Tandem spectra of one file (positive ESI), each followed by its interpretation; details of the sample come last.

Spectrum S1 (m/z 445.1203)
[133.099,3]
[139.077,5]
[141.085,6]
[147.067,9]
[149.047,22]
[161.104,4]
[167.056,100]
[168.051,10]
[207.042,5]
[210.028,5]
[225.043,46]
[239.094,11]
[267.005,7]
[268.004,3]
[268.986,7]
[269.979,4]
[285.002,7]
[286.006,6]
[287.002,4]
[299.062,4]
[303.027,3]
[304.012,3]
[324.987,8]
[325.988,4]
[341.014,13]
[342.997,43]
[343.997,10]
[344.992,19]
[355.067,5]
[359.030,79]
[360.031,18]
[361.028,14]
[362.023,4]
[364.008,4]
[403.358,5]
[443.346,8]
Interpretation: Likely siloxane background ion. RT 8.9 min.

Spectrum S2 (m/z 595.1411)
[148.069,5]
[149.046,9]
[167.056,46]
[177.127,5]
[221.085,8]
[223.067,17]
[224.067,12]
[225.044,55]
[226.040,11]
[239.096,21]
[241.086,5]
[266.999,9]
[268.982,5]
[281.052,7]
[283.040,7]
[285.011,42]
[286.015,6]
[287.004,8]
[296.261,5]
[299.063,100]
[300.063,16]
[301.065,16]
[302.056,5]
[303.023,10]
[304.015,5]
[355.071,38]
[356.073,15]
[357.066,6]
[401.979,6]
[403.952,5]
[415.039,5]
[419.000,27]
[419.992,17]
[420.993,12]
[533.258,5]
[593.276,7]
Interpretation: Likely siloxane background ion. RT 8.9 min.

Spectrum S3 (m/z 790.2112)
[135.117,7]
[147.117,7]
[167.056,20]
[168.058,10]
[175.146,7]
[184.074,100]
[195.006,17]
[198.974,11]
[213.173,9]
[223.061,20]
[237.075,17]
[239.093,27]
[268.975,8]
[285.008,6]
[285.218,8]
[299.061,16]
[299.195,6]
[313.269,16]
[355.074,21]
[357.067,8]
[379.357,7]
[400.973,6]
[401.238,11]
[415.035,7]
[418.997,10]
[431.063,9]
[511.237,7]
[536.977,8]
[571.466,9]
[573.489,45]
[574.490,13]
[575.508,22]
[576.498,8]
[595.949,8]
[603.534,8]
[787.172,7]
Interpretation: Low-mass fragments fit 147.117 C11H15+, 135.117 C10H15+. RT 9.0 min.

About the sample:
Instrument: maXis
Run type: blank
Method: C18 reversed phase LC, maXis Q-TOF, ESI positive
Project: 3D Atta texana fungus garden deconstruction - raw data
Tags: Atta texana, Fungus-growing Atta texana
